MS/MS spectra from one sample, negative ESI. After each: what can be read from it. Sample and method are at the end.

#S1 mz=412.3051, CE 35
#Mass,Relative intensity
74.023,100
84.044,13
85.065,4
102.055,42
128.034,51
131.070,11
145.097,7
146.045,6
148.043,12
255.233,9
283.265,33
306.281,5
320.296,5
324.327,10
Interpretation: Best ion formula, uncertain: C23H42NO5-. The spectrum may be mixed. Eluted at 96 s.

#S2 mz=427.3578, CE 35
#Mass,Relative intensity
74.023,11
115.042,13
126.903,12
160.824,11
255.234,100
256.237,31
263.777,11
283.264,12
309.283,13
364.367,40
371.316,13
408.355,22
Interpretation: Best ion formula, uncertain: C29H47O2-. Eluted at 198 s.

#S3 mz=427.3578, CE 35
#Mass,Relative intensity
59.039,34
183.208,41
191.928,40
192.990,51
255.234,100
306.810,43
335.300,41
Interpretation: Best ion formula, uncertain: C29H47O2-. Some main peaks are unassigned, so the spectrum may be mixed. Eluted at 220 s.

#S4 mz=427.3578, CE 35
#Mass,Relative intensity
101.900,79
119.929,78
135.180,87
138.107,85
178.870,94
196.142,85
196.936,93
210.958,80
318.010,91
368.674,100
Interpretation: Best ion formula, uncertain: C29H47O2-. Some main peaks are unassigned, so the spectrum may be mixed. Eluted at 298 s.

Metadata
Species: Homo sapiens
Acquired on: Thermo LTQ XL
Study design: Lipidomic profiling of lung tissue from non-small cell lung cancer patients (adenocarcinoma and squamous cell carcinoma) to find discriminant lipids. Tumor tissue was compared with paired adjacent and distant normal tissue, with discovery and validation sets.
Material: lung tissue
Sample: chromatography: Reversed phase; ACQUITY UPLC BEH C18 (50 x 2.1mm,1.7um)
Study: Tissue Lipidomic Profiling for Detection of Non-Small Cell Lung Cancer
Repository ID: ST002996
